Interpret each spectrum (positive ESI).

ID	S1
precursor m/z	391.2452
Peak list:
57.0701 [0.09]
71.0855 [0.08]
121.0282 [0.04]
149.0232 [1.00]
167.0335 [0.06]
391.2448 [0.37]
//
Small ions: 71.0855 C5H11+, 57.0701 C4H9+. Tentative formulas, best first: C21H36NaO5+ (100% of fragment height). Energy setting: 27.5.

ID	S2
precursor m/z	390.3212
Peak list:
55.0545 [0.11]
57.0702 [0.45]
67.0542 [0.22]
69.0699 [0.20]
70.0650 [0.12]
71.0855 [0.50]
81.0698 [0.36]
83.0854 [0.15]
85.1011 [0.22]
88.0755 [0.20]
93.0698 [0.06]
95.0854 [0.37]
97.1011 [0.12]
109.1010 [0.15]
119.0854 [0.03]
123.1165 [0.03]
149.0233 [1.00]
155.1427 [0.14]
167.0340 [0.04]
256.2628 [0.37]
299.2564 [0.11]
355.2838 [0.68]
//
The ion is C21H44NO5+. Estimated probability 1.00. Energy setting: 27.5.
Assigned peaks: m/z 55.0545 C4H7+ | m/z 57.0702 C4H9+ | m/z 67.0542 C5H7+ | m/z 69.0699 C5H9+ | m/z 71.0855 C5H11+ | m/z 81.0698 C6H9+ | m/z 83.0854 C6H11+ | m/z 85.1011 C6H13+ | m/z 93.0698 C7H9+ | m/z 95.0854 C7H11+ | m/z 97.1011 C7H13+ | m/z 109.1010 C8H13+ | m/z 155.1427 C10H19O+ | m/z 256.2628 C16H34NO+ | m/z 355.2838 C21H39O4+ loss of H2O + NH3

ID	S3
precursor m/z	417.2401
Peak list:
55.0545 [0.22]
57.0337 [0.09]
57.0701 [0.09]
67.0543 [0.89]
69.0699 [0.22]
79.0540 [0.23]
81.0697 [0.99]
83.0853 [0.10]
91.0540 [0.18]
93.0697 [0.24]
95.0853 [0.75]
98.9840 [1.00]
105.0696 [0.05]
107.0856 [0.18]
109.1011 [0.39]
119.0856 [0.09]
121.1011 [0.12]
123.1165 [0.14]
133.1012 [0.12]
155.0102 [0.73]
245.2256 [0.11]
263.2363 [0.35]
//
Best ion formula, uncertain: C21H38O6P+. Estimated probability 0.64. Energy setting: 27.5.
Possible structures for C21H37O6P [M+H]+ (probability): CPA(18:2(9Z,12Z)/0:0), CCCCCC=CCC=CCCCCCCCC(=O)OCC1COP(=O)(O)O1: 43% | something else: 57%
Assigned peaks: m/z 55.0545 C4H7+ | m/z 57.0337 C3H5O+ | m/z 57.0701 C4H9+ | m/z 67.0543 C5H7+ | m/z 69.0699 C5H9+ | m/z 79.0540 C6H7+ | m/z 81.0697 C6H9+ | m/z 83.0853 C6H11+ | m/z 91.0540 C7H7+ | m/z 93.0697 C7H9+ | m/z 95.0853 C7H11+ | m/z 98.9840 H4O4P+ | m/z 105.0696 C8H9+ | m/z 107.0856 C8H11+ | m/z 109.1011 C8H13+ | m/z 119.0856 C9H11+ | m/z 121.1011 C9H13+ | m/z 123.1165 C9H15+ | m/z 133.1012 C10H13+ | m/z 155.0102 C3H8O5P+ | m/z 245.2256 C18H29+ | m/z 263.2363 C18H31O+

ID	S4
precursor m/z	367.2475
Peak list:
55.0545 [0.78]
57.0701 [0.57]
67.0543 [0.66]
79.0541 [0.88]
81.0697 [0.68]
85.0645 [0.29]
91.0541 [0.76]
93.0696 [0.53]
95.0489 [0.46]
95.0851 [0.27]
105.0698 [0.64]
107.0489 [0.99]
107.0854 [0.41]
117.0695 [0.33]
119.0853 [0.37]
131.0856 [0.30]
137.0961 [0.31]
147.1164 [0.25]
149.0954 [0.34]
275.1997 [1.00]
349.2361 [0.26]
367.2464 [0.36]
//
A weak lead: MG 18:4;O, C21H34O5, [M+H]+. Estimated probability 0.66. Energy setting: 27.5.
Assigned peaks: m/z 55.0545 C4H7+ | m/z 57.0701 C4H9+ | m/z 67.0543 C5H7+ | m/z 79.0541 C6H7+ | m/z 81.0697 C6H9+ | m/z 85.0645 C5H9O+ | m/z 91.0541 C7H7+ | m/z 93.0696 C7H9+ | m/z 95.0489 C6H7O+ | m/z 95.0851 C7H11+ | m/z 105.0698 C8H9+ | m/z 107.0489 C7H7O+ | m/z 107.0854 C8H11+ | m/z 117.0695 C9H9+ | m/z 119.0853 C9H11+ | m/z 131.0856 C10H11+ | m/z 137.0961 C9H13O+ | m/z 147.1164 C11H15+ | m/z 149.0954 C10H13O+ | m/z 275.1997 C18H27O2+ loss of C3H8O3 | m/z 349.2361 C21H33O4+ loss of H2O | m/z 367.2464 C21H35O5+ (precursor)

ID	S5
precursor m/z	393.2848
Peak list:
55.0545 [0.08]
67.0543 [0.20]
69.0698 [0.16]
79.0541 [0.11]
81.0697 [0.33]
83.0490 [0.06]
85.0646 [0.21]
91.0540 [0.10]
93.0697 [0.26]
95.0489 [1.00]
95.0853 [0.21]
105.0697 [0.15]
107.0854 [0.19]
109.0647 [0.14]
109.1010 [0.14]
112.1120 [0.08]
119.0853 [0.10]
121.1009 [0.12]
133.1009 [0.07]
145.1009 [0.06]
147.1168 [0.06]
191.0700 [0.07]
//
Best ion formula, uncertain: C20H41O7+. Estimated probability 0.56. Energy setting: 27.5.
Assigned peaks: m/z 55.0545 C4H7+ | m/z 67.0543 C5H7+ | m/z 69.0698 C5H9+ | m/z 79.0541 C6H7+ | m/z 81.0697 C6H9+ | m/z 83.0490 C5H7O+ | m/z 85.0646 C5H9O+ | m/z 91.0540 C7H7+ | m/z 93.0697 C7H9+ | m/z 95.0489 C6H7O+ | m/z 95.0853 C7H11+ | m/z 105.0697 C8H9+ | m/z 107.0854 C8H11+ | m/z 109.0647 C7H9O+ | m/z 109.1010 C8H13+ | m/z 119.0853 C9H11+ | m/z 121.1009 C9H13+ | m/z 133.1009 C10H13+ | m/z 145.1009 C11H13+ | m/z 147.1168 C11H15+

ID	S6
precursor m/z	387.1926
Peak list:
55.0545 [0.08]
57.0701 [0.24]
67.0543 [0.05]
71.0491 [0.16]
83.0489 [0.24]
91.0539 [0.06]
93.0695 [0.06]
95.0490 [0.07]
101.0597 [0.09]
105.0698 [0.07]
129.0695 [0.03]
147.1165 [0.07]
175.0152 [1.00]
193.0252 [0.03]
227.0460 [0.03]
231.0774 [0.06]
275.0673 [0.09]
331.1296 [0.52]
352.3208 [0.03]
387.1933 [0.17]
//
Best ion formula, uncertain: C21H27N2O5+. Estimated probability 0.75. Energy setting: 27.5.
Assigned peaks: m/z 55.0545 C4H7+ | m/z 57.0701 C4H9+ | m/z 67.0543 C5H7+ | m/z 71.0491 C4H7O+ | m/z 83.0489 C5H7O+ | m/z 91.0539 C7H7+ | m/z 93.0695 C7H9+ | m/z 95.0490 C6H7O+ | m/z 101.0597 C5H9O2+ | m/z 105.0698 C8H9+ | m/z 147.1165 C11H15+ | m/z 331.1296 C17H19N2O5+ loss of C4H8 | m/z 387.1933 C21H27N2O5+ (precursor)

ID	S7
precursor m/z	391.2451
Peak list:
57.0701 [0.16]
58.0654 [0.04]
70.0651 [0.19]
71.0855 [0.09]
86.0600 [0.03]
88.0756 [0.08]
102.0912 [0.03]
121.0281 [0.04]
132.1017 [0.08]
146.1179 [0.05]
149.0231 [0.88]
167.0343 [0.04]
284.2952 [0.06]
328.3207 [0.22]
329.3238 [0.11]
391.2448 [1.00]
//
Small ions: 146.1179 C7H16NO2+, 132.1017 C6H14NO2+, 88.0756 C4H10NO+, 71.0855 C5H11+, 70.0651 C4H8N+, 57.0701 C4H9+. Commonly read as 70.0651 (proline immonium), though other structures fit. Energy setting: 27.5.

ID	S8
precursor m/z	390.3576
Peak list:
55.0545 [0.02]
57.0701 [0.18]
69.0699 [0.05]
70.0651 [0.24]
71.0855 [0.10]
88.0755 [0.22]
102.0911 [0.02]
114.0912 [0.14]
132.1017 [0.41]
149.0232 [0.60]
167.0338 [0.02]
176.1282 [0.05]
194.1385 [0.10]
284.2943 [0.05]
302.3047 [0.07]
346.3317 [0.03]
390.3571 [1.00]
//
C22H48NO4+; most likely C22H48NO4 as [M]+. No structure assigned. Estimated probability 0.88. Energy setting: 27.5.
Possible structures for C22H48NO4 [M]+ (probability): CCCCCCCCCCCCCC[N+](CCO)(CCO)CCOCCO (in silico): 21% | something else: 79%
Assigned peaks: m/z 57.0701 C4H9+ | m/z 69.0699 C5H9+ | m/z 70.0651 C4H8N+ | m/z 71.0855 C5H11+ | m/z 88.0755 C4H10NO+ | m/z 114.0912 C6H12NO+ | m/z 132.1017 C6H14NO2+ | m/z 176.1282 C8H18NO3+ | m/z 194.1385 C8H20NO4+ | m/z 284.2943 C18H38NO+ | m/z 302.3047 C18H40NO2+ loss of C4H8O2 | m/z 346.3317 C20H44NO3+ loss of C2H4O | m/z 390.3571 C22H48NO4+ (precursor)

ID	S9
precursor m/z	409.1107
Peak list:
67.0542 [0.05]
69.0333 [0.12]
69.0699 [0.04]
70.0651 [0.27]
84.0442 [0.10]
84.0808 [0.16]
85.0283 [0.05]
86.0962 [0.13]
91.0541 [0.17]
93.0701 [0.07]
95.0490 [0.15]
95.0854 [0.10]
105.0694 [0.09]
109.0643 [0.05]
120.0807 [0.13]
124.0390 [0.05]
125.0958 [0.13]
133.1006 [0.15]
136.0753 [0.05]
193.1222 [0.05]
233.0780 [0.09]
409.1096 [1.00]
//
Neutral losses: C6H8O6 to 233.0780. Small ions: 136.0753 C8H10NO+, 133.1006 C10H13+, 125.0958 C8H13O+, 124.0390 C6H6NO2+, 120.0807 C8H10N+, 109.0643 C7H9O+, 105.0694 C8H9+, 95.0854 C7H11+, 95.0490 C6H7O+, 93.0701 C7H9+, 91.0541 C7H7+, 86.0962 C5H12N+, 85.0283 C4H5O2+, 84.0808 C5H10N+, 84.0442 C4H6NO+, 70.0651 C4H8N+, 69.0699 C5H9+, 69.0333 C4H5O+, 67.0542 C5H7+. Commonly read as 136.0753 (tyrosine immonium), 120.0807 (phenylalanine immonium), 91.0541 (benzyl or tropylium), though other structures fit. Energy setting: 27.5.

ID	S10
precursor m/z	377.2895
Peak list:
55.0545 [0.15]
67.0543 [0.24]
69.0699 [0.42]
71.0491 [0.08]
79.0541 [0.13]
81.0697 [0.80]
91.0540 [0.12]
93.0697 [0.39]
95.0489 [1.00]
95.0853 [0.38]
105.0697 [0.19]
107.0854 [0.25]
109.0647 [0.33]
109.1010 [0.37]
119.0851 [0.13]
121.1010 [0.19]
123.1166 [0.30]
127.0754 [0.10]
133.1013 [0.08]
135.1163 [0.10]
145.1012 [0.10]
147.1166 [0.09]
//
Tentative formulas, best first: C20H41O6+ (100% of fragment height). If right, neutral C20H40O6, [M+H]+. Under C20H41O6+: peaks explained: 147.1166 C11H15+, 145.1012 C11H13+, 135.1163 C10H15+, 133.1013 C10H13+, 127.0754 C7H11O2+, 123.1166 C9H15+, 121.1010 C9H13+, 119.0851 C9H11+, 109.1010 C8H13+, 109.0647 C7H9O+, 107.0854 C8H11+, 105.0697 C8H9+, 95.0853 C7H11+, 95.0489 C6H7O+, 93.0697 C7H9+, 91.0540 C7H7+, 81.0697 C6H9+, 79.0541 C6H7+, 71.0491 C4H7O+, 69.0699 C5H9+, 67.0543 C5H7+, 55.0545 C4H7+. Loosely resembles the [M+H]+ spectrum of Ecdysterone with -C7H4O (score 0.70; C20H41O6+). Energy setting: 27.5.

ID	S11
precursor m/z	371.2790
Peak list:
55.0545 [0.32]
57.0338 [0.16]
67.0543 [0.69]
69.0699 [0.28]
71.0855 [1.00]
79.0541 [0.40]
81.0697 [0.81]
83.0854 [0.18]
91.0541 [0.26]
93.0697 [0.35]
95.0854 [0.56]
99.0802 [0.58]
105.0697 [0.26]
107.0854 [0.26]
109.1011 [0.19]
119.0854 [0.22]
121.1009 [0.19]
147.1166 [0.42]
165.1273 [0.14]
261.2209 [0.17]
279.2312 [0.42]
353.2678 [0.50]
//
C21H39O5+; most likely C21H38O5 as [M+H]+. No structure assigned. Estimated probability 0.71. Energy setting: 27.5.
Assigned peaks: m/z 55.0545 C4H7+ | m/z 57.0338 C3H5O+ | m/z 67.0543 C5H7+ | m/z 69.0699 C5H9+ | m/z 71.0855 C5H11+ | m/z 79.0541 C6H7+ | m/z 81.0697 C6H9+ | m/z 83.0854 C6H11+ | m/z 91.0541 C7H7+ | m/z 93.0697 C7H9+ | m/z 95.0854 C7H11+ | m/z 99.0802 C6H11O+ | m/z 105.0697 C8H9+ | m/z 107.0854 C8H11+ | m/z 109.1011 C8H13+ | m/z 119.0854 C9H11+ | m/z 121.1009 C9H13+ | m/z 147.1166 C11H15+ | m/z 165.1273 C11H17O+ | m/z 261.2209 C18H29O+ | m/z 279.2312 C18H31O2+ loss of C3H8O3 | m/z 353.2678 C21H37O4+ loss of H2O

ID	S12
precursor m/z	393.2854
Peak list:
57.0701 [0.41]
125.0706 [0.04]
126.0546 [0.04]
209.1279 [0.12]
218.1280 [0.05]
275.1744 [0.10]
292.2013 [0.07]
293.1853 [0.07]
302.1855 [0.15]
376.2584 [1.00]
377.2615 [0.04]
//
[M+NH4]+ of C21H33N3O3; best candidate, uncertain: CC(C)(C)C(=O)Nc1cc(NC(=O)C(C)(C)C)cc(NC(=O)C(C)(C)C)c1. Estimated probability 0.59. Energy setting: 27.5.
Possible structures for C21H33N3O3 [M+NH4]+ (probability): CC(C)(C)C(=O)Nc1cc(NC(=O)C(C)(C)C)cc(NC(=O)C(C)(C)C)c1: 59% | something else: 41%
Assigned peaks: m/z 57.0701 C4H9+ | m/z 125.0706 C6H9N2O+ | m/z 209.1279 C11H17N2O2+ | m/z 218.1280 C12H16N3O+ | m/z 275.1744 C16H23N2O2+ | m/z 292.2013 C16H26N3O2+ | m/z 293.1853 C16H25N2O3+ | m/z 376.2584 C21H34N3O3+ loss of NH3

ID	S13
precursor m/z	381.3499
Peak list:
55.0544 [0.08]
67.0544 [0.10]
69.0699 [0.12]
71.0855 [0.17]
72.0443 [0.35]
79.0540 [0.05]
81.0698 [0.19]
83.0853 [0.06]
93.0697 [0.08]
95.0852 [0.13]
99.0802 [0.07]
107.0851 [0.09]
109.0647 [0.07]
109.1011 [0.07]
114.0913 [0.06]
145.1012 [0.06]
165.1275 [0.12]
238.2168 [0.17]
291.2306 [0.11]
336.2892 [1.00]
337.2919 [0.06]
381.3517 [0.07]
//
Small ions: 165.1275 C11H17O+, 145.1012 C11H13+, 114.0913 C6H12NO+, 109.1011 C8H13+, 109.0647 C7H9O+, 107.0851 C8H11+, 99.0802 C6H11O+, 95.0852 C7H11+, 93.0697 C7H9+, 83.0853 C6H11+, 81.0698 C6H9+, 79.0540 C6H7+, 72.0443 C3H6NO+, 71.0855 C5H11+, 69.0699 C5H9+, 67.0544 C5H7+, 55.0544 C4H7+. Energy setting: 27.5.

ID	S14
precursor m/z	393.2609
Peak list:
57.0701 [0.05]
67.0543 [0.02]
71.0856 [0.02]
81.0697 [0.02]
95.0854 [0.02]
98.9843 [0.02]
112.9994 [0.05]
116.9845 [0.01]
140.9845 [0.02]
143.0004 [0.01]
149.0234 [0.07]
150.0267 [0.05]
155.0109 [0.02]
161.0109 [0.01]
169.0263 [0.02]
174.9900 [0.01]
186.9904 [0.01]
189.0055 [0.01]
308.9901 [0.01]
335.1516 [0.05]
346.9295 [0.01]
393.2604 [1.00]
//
Small ions: 95.0854 C7H11+, 81.0697 C6H9+, 71.0856 C5H11+, 67.0543 C5H7+, 57.0701 C4H9+. Energy setting: 27.5.

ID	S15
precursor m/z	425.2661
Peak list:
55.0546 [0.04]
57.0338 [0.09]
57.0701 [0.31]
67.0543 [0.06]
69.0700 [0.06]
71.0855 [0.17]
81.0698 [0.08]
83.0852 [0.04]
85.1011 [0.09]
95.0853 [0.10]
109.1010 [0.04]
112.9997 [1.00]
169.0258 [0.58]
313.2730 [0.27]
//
Tentatively CCCCCCCCCCCCCCCC(=O)OCC(O)COP(=O)(O)OC or a related isomer (C20H41O7P, [M+H]+). Estimated probability 0.68. Energy setting: 27.5.
Possible structures for C20H41O7P [M+H]+ (probability): CCCCCCCCCCCCCCCC(=O)OCC(O)COP(=O)(O)OC: 68% | CCCCCCCCCCCCCCCC(=O)OC(CO)COP(=O)(O)OC (in silico): 3% | something else: 29%
Assigned peaks: m/z 57.0338 C3H5O+ | m/z 57.0701 C4H9+ | m/z 67.0543 C5H7+ | m/z 69.0700 C5H9+ | m/z 71.0855 C5H11+ | m/z 81.0698 C6H9+ | m/z 85.1011 C6H13+ | m/z 95.0853 C7H11+ | m/z 112.9997 CH6O4P+ | m/z 169.0258 C4H10O5P+ | m/z 313.2730 C19H37O3+

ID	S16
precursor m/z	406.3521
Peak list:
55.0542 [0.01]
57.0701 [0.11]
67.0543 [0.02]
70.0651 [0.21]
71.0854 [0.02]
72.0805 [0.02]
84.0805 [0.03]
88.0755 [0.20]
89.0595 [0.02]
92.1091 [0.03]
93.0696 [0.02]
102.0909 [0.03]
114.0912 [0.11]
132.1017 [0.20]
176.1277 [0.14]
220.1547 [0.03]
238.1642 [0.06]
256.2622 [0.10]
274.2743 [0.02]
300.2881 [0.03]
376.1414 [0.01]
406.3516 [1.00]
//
C22H48NO5+; most likely C22H48NO5 as [M]+. No structure assigned. Estimated probability 0.76. Energy setting: 27.5.
Possible structures (probability): CCCCCCCCCCCC[N+](CCO)(CCOCCO)CCOCCO as [M]+ (in silico): 10% | CCCCCCCCCCCCN(CCO)CCOCCOCCOCCO as [M+H]+: 7% | something else: 83%
Assigned peaks: m/z 55.0542 C4H7+ | m/z 57.0701 C4H9+ | m/z 67.0543 C5H7+ | m/z 70.0651 C4H8N+ | m/z 71.0854 C5H11+ | m/z 72.0805 C4H10N+ | m/z 84.0805 C5H10N+ | m/z 88.0755 C4H10NO+ | m/z 93.0696 C7H9+ | m/z 102.0909 C5H12NO+ | m/z 114.0912 C6H12NO+ | m/z 132.1017 C6H14NO2+ | m/z 176.1277 C8H18NO3+ | m/z 220.1547 C10H22NO4+ | m/z 238.1642 C10H24NO5+ | m/z 256.2622 C16H34NO+ | m/z 274.2743 C16H36NO2+ | m/z 406.3516 C22H48NO5+ (precursor)

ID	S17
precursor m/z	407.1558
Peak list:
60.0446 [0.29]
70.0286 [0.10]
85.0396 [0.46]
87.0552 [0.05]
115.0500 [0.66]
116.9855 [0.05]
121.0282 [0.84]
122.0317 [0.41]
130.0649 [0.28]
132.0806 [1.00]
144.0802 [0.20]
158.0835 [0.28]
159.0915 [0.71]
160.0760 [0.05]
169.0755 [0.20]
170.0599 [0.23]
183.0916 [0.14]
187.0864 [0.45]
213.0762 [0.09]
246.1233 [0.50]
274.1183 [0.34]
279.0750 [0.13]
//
Tentatively NC(CO)C(=O)NC(Cc1c[nH]c2ccccc12)C(=O)NC(CC(=O)O)C(=O)O or a related isomer (C18H22N4O7, [M+H]+). Estimated probability 0.69. Energy setting: 27.5.
Possible structures for C18H22N4O7 [M+H]+ (probability): NC(CO)C(=O)NC(Cc1c[nH]c2ccccc12)C(=O)NC(CC(=O)O)C(=O)O: 69% | something else: 31%
Assigned peaks: m/z 60.0446 C2H6NO+ | m/z 70.0286 C3H4NO+ | m/z 85.0396 C3H5N2O+ | m/z 87.0552 C3H7N2O+ | m/z 115.0500 C4H7N2O2+ | m/z 121.0282 C7H5O2+ | m/z 130.0649 C9H8N+ | m/z 132.0806 C9H10N+ | m/z 144.0802 C10H10N+ | m/z 158.0835 C10H10N2+• | m/z 159.0915 C10H11N2+ | m/z 160.0760 C10H10NO+ | m/z 169.0755 C11H9N2+ | m/z 170.0599 C11H8NO+ | m/z 183.0916 C12H11N2+ | m/z 187.0864 C11H11N2O+ | m/z 246.1233 C13H16N3O2+ | m/z 274.1183 C14H16N3O3+ | m/z 279.0750 C16H11N2O3+

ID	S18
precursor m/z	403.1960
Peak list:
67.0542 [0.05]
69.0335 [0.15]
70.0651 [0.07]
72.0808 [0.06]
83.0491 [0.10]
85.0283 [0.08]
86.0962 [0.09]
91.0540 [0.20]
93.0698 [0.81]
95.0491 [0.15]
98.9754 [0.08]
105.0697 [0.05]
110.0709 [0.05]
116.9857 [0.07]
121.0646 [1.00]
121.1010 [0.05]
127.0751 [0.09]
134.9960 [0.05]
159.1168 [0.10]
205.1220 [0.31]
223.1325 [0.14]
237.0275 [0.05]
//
C19H31O9+; most likely C19H30O9 as [M+H]+. No structure assigned. Estimated probability 0.80. Energy setting: 27.5.
Assigned peaks: m/z 67.0542 C5H7+ | m/z 69.0335 C4H5O+ | m/z 83.0491 C5H7O+ | m/z 85.0283 C4H5O2+ | m/z 91.0540 C7H7+ | m/z 93.0698 C7H9+ | m/z 95.0491 C6H7O+ | m/z 105.0697 C8H9+ | m/z 121.0646 C8H9O+ | m/z 121.1010 C9H13+ | m/z 127.0751 C7H11O2+ | m/z 159.1168 C12H15+ | m/z 205.1220 C13H17O2+ | m/z 223.1325 C13H19O3+

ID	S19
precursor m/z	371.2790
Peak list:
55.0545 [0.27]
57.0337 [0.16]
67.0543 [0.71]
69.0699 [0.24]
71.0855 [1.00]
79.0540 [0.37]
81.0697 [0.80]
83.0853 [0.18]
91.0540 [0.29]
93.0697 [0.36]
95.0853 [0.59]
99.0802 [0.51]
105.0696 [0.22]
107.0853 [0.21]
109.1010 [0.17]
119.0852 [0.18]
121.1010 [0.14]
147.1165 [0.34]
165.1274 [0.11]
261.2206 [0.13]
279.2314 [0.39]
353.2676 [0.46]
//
C21H39O5+; most likely C21H38O5 as [M+H]+. No structure assigned. Estimated probability 0.71. Energy setting: 27.5.
Assigned peaks: m/z 55.0545 C4H7+ | m/z 57.0337 C3H5O+ | m/z 67.0543 C5H7+ | m/z 69.0699 C5H9+ | m/z 71.0855 C5H11+ | m/z 79.0540 C6H7+ | m/z 81.0697 C6H9+ | m/z 83.0853 C6H11+ | m/z 91.0540 C7H7+ | m/z 93.0697 C7H9+ | m/z 95.0853 C7H11+ | m/z 99.0802 C6H11O+ | m/z 105.0696 C8H9+ | m/z 107.0853 C8H11+ | m/z 109.1010 C8H13+ | m/z 119.0852 C9H11+ | m/z 121.1010 C9H13+ | m/z 147.1165 C11H15+ | m/z 165.1274 C11H17O+ | m/z 261.2206 C18H29O+ | m/z 279.2314 C18H31O2+ loss of C3H8O3 | m/z 353.2676 C21H37O4+ loss of H2O

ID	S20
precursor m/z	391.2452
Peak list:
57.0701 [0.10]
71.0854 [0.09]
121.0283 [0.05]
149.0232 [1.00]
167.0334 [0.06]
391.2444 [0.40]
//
Small ions: 71.0854 C5H11+, 57.0701 C4H9+. Tentative formulas, best first: C21H36NaO5+ (87% of fragment height). Energy setting: 27.5.

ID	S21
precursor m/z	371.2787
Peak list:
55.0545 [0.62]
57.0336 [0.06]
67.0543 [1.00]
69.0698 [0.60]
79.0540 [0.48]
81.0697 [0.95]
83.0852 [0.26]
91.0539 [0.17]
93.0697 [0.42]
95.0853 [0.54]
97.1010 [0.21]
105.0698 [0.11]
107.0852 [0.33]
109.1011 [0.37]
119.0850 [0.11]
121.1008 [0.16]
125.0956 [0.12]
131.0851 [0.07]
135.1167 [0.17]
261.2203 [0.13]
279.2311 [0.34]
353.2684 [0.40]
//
The ion is C21H39O5+. Estimated probability 0.99. Energy setting: 27.5.
Assigned peaks: m/z 55.0545 C4H7+ | m/z 57.0336 C3H5O+ | m/z 67.0543 C5H7+ | m/z 69.0698 C5H9+ | m/z 79.0540 C6H7+ | m/z 81.0697 C6H9+ | m/z 83.0852 C6H11+ | m/z 91.0539 C7H7+ | m/z 93.0697 C7H9+ | m/z 95.0853 C7H11+ | m/z 97.1010 C7H13+ | m/z 105.0698 C8H9+ | m/z 107.0852 C8H11+ | m/z 109.1011 C8H13+ | m/z 119.0850 C9H11+ | m/z 121.1008 C9H13+ | m/z 125.0956 C8H13O+ | m/z 131.0851 C10H11+ | m/z 135.1167 C10H15+ | m/z 261.2203 C18H29O+ | m/z 279.2311 C18H31O2+ loss of C3H8O3 | m/z 353.2684 C21H37O4+ loss of H2O

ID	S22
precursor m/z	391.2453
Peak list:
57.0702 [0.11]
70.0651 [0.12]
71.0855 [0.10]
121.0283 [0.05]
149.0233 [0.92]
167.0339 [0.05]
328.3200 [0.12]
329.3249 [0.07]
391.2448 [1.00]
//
Small ions: 71.0855 C5H11+, 70.0651 C4H8N+, 57.0702 C4H9+. Energy setting: 27.5.

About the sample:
Study organism: Triticum aestivum
Instrument: Q Exactive
Study: Reference metabolome of Triticum aestivum, several tissues, redundant spectra removed
